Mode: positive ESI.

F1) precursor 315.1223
105.0338 (19, C7H5O+), 149.0596 (100, C9H9O2+), 150.0629 (12)
Interpretation: Likely Diethylene glycol dibenzoate, O=C(OCCOCCOC(=O)c1ccccc1)c1ccccc1 or a close isomer (C18H18O5, [M+H]+). Retention time: 5.0 min.
Structure candidates for C18H18O5 [M+H]+, most likely first: Diethylene glycol dibenzoate, O=C(OCCOCCOC(=O)c1ccccc1)c1ccccc1 0.42 | something else 0.58

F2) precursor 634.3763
81.0705 (20, C6H9+), 83.0869 (18), 89.0603 (23, C4H9O2+), 93.0703 (26, C7H9+), 95.0496 (17, C6H7O+), 95.0861 (25, C7H11+), 97.1017 (29, C7H13+), 99.0456 (17), 107.0859 (36, C8H11+), 109.0651 (20, C7H9O+), 109.1014 (28, C8H13+), 119.0858 (19, C9H11+), 121.1014 (22, C9H13+), 123.0808 (22), 125.0963 (58), 133.1029 (20), 135.0804 (19), 147.1188 (15), 149.0960 (18, C10H13O+), 153.0911 (20, C9H13O2+), 163.1119 (16, C11H15O+), 184.0735 (15, C9H12O4+•), 189.1148 (35, C12H15NO+•), 227.1274 (55, C12H19O4+), 249.1097 (26), 321.1466 (95), 337.1044 (100), 415.2318 (23, C21H35O8+)
Interpretation: Ion formula probably C31H56NO12+. A better scan would help confirm this. Retention time: 5.0 min.

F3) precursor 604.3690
81.0704 (10, C6H9+), 83.0861 (12, C6H11+), 89.0602 (8, C4H9O2+), 93.0703 (9, C7H9+), 95.0859 (9, C7H11+), 97.1016 (38, C7H13+), 107.0859 (16, C8H11+), 109.1015 (24, C8H13+), 125.0962 (63), 135.0805 (8), 153.0909 (11, C9H13O2+), 171.1016 (14, C9H15O3+), 173.1176 (7, C9H17O3+), 189.1120 (60, C9H17O4+), 190.1154 (9), 227.1276 (100, C12H19O4+), 228.1310 (17), 245.1377 (11, C12H21O5+), 381.2267 (9, C21H33O6+), 397.2217 (28, C21H33O7+), 398.2245 (9), 399.2374 (44, C21H35O7+), 400.2407 (12), 415.2321 (25, C21H35O8+), 416.2363 (9), 551.3199 (8), 569.3309 (23, C30H49O10+ (H2O + NH3 lost)), 570.3340 (9)
Interpretation: Ion formula probably C30H54NO11+. Retention time: 5.1 min.

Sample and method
Source: Homo sapiens
MS platform: Q Exactive
Preparation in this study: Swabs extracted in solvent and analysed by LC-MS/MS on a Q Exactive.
Area: left
Material: skin swab
Data set: MS Group 3 through 3
